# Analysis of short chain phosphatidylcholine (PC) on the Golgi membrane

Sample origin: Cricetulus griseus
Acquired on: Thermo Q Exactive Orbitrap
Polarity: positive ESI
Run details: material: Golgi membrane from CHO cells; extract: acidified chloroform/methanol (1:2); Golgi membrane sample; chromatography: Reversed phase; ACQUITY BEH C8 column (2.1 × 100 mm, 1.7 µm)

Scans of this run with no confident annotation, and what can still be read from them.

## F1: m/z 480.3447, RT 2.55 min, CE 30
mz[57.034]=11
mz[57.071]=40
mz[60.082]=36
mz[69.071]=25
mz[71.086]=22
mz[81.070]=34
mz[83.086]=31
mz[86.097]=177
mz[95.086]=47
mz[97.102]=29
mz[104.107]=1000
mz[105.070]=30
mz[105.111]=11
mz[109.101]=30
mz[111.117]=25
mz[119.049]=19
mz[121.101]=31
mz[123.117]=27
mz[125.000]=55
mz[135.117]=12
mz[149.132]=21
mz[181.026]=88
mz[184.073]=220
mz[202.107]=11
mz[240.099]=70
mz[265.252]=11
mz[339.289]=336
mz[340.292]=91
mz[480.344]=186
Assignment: Likely formula C24H50NO6P ([M+H]+, ion C24H51NO6P+). Class: Glycerophospholipids. (p = 0.95) The spectrum may be mixed.
Peak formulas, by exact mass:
- m/z 480.344 precursor
- m/z 240.099 C8H19NO5P+
- m/z 184.073 C5H15NO4P+
- m/z 181.026 C5H10O5P+
- m/z 125.000 C2H6O4P+
- m/z 104.107 C5H14NO+
- m/z 95.086 C7H11+
- m/z 86.097 C5H12N+

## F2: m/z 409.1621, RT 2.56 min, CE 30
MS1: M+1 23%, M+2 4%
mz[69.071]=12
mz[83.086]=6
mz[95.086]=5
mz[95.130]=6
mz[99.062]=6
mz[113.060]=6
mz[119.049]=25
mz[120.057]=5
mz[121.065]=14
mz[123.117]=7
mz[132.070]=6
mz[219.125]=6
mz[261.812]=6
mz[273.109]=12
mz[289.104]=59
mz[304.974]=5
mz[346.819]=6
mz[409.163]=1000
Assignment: Ion formula probably C22H26NaO6+.

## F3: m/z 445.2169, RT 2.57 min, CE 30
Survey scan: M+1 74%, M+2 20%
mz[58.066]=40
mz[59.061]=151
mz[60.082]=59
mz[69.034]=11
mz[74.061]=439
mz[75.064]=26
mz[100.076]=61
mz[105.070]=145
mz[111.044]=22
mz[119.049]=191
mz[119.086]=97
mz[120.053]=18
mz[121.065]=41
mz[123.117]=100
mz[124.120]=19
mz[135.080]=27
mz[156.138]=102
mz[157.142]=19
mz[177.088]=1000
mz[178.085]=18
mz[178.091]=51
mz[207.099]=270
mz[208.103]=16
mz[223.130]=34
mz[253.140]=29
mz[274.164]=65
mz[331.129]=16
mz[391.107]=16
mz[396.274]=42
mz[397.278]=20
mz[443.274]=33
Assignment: Fragments with one fitting formula: 119.086 C9H11+, 105.070 C8H9+, 100.076 C5H10NO+, 74.061 C3H8NO+.

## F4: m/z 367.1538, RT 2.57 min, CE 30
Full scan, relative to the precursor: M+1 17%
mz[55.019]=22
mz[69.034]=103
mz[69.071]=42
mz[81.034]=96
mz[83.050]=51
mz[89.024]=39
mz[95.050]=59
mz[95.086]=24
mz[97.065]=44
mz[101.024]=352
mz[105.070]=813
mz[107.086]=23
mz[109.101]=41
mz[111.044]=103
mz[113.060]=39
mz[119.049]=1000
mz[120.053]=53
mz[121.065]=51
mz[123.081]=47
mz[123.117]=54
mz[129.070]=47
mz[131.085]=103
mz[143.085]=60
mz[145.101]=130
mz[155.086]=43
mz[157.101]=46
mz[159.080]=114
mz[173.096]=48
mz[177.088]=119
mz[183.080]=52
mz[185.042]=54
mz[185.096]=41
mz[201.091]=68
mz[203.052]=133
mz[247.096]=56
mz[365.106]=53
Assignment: Fragments with one fitting formula: 145.101 C11H13+, 143.085 C11H11+, 131.085 C10H11+, 121.065 C8H9O+, 111.044 C6H7O2+, 105.070 C8H9+, 101.024 C4H5O3+, 95.050 C6H7O+, 83.050 C5H7O+, 81.034 C5H5O+, 69.034 C4H5O+.

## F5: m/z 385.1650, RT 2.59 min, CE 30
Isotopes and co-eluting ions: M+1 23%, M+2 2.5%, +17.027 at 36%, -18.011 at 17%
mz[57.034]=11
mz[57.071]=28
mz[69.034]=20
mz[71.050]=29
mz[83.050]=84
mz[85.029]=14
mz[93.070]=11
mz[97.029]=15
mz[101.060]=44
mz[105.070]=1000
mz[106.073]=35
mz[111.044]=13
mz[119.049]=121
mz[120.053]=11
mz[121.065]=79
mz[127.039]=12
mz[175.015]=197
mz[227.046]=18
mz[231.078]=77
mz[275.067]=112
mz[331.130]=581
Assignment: Fragments with one fitting formula: 121.065 C8H9O+, 105.070 C8H9+, 83.050 C5H7O+.

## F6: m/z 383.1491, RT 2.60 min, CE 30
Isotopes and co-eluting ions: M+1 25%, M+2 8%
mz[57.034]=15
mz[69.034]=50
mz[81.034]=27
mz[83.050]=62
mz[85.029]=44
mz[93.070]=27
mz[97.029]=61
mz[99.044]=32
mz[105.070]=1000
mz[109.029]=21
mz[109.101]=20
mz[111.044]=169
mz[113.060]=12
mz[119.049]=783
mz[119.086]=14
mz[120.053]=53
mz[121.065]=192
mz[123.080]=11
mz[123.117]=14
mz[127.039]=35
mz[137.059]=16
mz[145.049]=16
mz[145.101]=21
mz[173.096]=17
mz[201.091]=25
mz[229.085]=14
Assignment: Likely formula C22H22O6 ([M+H]+, ion C22H23O6+). (p = 0.86).
Peak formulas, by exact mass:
- m/z 121.065 C8H9O+
- m/z 119.049 C8H7O+
- m/z 111.044 C6H7O2+
- m/z 105.070 C8H9+
- m/z 97.029 C5H5O2+
- m/z 85.029 C4H5O2+
- m/z 83.050 C5H7O+
- m/z 69.034 C4H5O+
Candidates, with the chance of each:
- Cc1ccc(C(=O)OC2COC3C(OC(=O)c4ccc(C)cc4)COC23)cc1 as [M+H]+ (23%)
- Cc1ccc(C(=O)OC2OC3COC(c4ccc(C)cc4)OC3C(O)C2O)cc1 as [M+H-H2O]+ (4%)
- Cc1ccccc1C(=O)OC1COC2C(OC(=O)c3ccccc3C)COC12 as [M+H]+ (4%)
- Cc1ccc(C(=O)OC2COC3C2OC2OC(c4ccc(C)cc4)OC23)cc1 as [M+H]+ (in silico) (3%)
- not listed (66%)

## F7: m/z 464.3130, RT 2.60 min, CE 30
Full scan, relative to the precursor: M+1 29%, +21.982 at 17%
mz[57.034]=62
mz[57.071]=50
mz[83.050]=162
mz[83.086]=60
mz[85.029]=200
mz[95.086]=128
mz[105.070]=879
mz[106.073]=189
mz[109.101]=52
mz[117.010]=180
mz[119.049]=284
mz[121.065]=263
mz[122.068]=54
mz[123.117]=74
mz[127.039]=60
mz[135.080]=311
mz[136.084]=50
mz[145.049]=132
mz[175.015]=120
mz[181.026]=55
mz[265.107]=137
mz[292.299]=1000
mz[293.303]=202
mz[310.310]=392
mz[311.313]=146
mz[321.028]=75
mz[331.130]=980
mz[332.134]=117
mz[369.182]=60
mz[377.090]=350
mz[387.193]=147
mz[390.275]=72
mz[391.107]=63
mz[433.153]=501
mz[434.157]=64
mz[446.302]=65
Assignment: Fragments with one fitting formula: 135.080 C9H11O+, 127.039 C6H7O3+, 121.065 C8H9O+, 109.101 C8H13+, 105.070 C8H9+, 95.086 C7H11+, 85.029 C4H5O2+, 83.086 C6H11+, 83.050 C5H7O+.

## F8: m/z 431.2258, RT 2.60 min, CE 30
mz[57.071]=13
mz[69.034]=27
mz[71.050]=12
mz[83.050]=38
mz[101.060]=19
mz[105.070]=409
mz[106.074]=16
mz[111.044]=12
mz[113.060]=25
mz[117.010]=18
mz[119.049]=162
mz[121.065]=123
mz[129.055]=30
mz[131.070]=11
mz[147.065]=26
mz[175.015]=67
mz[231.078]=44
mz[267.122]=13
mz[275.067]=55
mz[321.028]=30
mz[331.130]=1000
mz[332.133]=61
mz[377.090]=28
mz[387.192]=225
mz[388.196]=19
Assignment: Fragments with one fitting formula: 121.065 C8H9O+, 105.070 C8H9+.

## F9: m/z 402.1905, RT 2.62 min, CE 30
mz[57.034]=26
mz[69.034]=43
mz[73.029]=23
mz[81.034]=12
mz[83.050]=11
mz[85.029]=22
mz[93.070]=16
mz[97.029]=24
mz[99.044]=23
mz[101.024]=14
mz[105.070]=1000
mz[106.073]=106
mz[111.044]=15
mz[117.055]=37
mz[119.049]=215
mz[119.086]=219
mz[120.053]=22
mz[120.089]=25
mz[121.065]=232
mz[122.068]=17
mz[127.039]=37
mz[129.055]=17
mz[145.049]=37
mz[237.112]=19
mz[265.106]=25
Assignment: Fragments with one fitting formula: 121.065 C8H9O+, 119.086 C9H11+, 105.070 C8H9+. The spectrum may be mixed.

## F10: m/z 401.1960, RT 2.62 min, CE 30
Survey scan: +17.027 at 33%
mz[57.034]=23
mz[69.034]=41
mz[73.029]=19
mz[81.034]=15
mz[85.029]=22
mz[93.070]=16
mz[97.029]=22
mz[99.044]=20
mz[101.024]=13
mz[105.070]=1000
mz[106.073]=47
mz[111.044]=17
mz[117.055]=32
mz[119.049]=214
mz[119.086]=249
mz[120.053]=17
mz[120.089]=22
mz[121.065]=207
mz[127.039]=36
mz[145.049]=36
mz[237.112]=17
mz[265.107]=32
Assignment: [M+H]+ of C23H28O6; a weak lead is CCc1ccc(C2OC3COC(c4ccc(C)cc4)OC3C(C(O)CO)O2)cc1 or something close to it. (p = 0.50).
Peak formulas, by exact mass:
- m/z 121.065 C8H9O+
- m/z 119.086 C9H11+
- m/z 119.049 C8H7O+
- m/z 105.070 C8H9+
- m/z 69.034 C4H5O+
Candidates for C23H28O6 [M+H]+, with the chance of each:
- CCc1ccc(C2OC3COC(c4ccc(C)cc4)OC3C(C(O)CO)O2)cc1 (18%)
- CCc1ccc(C2OCC3OC(c4ccc(C)cc4)OC(C(O)CO)C3O2)cc1 (13%)
- Cc1ccc(C2OCC3OC(c4ccc(C)c(C)c4)OC(C(O)CO)C3O2)cc1 (10%)
- Cc1ccc(C2OC3COC(c4ccc(C)c(C)c4)OC3C(C(O)CO)O2)cc1 (6%)
- not listed (53%)

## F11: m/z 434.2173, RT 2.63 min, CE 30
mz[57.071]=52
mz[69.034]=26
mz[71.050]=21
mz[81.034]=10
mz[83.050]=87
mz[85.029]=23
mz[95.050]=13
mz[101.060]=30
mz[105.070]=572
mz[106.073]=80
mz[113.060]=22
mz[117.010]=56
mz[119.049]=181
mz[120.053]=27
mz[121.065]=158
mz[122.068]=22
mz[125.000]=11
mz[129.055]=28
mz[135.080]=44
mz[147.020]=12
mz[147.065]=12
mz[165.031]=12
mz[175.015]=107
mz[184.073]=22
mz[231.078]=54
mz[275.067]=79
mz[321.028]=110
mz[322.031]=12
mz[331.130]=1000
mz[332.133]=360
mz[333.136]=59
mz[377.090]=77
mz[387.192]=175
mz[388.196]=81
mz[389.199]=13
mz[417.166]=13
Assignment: Fragments with one fitting formula: 121.065 C8H9O+, 105.070 C8H9+, 83.050 C5H7O+. The spectrum may be mixed.

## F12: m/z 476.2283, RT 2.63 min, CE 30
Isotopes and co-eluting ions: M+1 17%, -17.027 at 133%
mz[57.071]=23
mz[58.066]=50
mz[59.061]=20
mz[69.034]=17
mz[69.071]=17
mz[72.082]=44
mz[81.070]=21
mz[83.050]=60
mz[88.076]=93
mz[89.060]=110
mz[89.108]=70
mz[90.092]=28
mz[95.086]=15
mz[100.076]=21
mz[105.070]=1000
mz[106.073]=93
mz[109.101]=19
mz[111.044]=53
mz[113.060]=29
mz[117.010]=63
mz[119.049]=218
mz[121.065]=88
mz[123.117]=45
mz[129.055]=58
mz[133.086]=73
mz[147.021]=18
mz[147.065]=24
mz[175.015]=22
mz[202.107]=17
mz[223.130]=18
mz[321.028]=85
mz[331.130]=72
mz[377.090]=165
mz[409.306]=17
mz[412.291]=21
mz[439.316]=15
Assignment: Fragments with one fitting formula: 133.086 C6H13O3+, 129.055 C6H9O3+, 121.065 C8H9O+, 111.044 C6H7O2+, 105.070 C8H9+, 89.108 C4H13N2+, 89.060 C4H9O2+, 88.076 C4H10NO+, 83.050 C5H7O+.

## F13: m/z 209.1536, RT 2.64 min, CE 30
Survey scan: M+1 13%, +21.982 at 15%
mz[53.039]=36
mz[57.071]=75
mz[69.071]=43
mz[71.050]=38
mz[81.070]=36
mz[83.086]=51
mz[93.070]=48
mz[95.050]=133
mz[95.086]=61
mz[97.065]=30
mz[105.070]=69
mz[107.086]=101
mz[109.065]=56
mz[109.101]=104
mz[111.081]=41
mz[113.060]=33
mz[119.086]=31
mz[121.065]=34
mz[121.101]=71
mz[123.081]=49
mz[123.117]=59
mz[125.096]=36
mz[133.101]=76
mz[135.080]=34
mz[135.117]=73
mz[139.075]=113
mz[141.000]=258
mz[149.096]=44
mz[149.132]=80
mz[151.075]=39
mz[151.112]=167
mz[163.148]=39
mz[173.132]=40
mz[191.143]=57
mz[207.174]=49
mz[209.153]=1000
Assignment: Likely formula C13H20O2 ([M+H]+, ion C13H21O2+). (p = 0.83).
Peak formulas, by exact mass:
- m/z 209.153 precursor
- m/z 191.143 C13H19O+ loss of H2O
- m/z 173.132 C13H17+ loss of 2 H2O
- m/z 163.148 C12H19+ loss of CH2O2
- m/z 151.112 C10H15O+ loss of C3H6O
- m/z 151.075 C9H11O2+ loss of C4H10
- m/z 149.132 C11H17+ loss of C2H4O2
- m/z 149.096 C10H13O+ loss of C3H8O
- m/z 139.075 C8H11O2+ loss of C5H10
- m/z 135.117 C10H15+ loss of C3H6O2
- m/z 135.080 C9H11O+ loss of C4H10O
- m/z 133.101 C10H13+ loss of C3H8O2
- m/z 125.096 C8H13O+ loss of C5H8O
- m/z 123.081 C8H11O+ loss of C5H10O
- m/z 121.101 C9H13+ loss of C4H8O2
- m/z 121.065 C8H9O+ loss of C5H12O
- m/z 119.086 C9H11+ loss of C4H10O2
- m/z 113.060 C6H9O2+ loss of C7H12
- m/z 111.081 C7H11O+ loss of C6H10O
- m/z 109.101 C8H13+
- m/z 109.065 C7H9O+
- m/z 107.086 C8H11+
- m/z 105.070 C8H9+
- m/z 97.065 C6H9O+
- m/z 95.086 C7H11+
- m/z 95.050 C6H7O+
- m/z 93.070 C7H9+
- m/z 83.086 C6H11+
- m/z 81.070 C6H9+
- m/z 71.050 C4H7O+
- m/z 69.071 C5H9+
- m/z 57.071 C4H9+
- m/z 53.039 C4H5+

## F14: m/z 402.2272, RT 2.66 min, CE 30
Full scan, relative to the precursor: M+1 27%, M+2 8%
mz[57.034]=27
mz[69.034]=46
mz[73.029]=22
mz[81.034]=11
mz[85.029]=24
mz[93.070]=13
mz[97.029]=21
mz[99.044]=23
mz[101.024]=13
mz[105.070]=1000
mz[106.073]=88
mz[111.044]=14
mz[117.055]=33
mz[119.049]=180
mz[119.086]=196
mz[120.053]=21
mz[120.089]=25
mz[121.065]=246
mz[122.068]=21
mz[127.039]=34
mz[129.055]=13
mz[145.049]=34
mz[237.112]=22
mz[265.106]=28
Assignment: Ion formula probably C23H32NO5+. (p = 0.70).
Peak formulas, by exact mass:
- m/z 121.065 C8H9O+
- m/z 119.086 C9H11+
- m/z 119.049 C8H7O+
- m/z 105.070 C8H9+
- m/z 69.034 C4H5O+

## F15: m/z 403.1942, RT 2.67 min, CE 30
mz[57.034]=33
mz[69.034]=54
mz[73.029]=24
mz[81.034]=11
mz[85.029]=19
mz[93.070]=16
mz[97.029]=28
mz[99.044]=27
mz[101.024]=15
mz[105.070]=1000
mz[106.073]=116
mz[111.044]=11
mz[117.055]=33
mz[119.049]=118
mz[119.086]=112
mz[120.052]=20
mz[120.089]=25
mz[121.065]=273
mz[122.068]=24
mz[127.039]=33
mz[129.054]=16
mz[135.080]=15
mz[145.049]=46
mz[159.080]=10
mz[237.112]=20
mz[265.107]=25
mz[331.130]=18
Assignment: Ion formula probably C23H29O6+. The selected precursor is its M+2 isotope peak. (p = 0.61) The spectrum may be mixed.
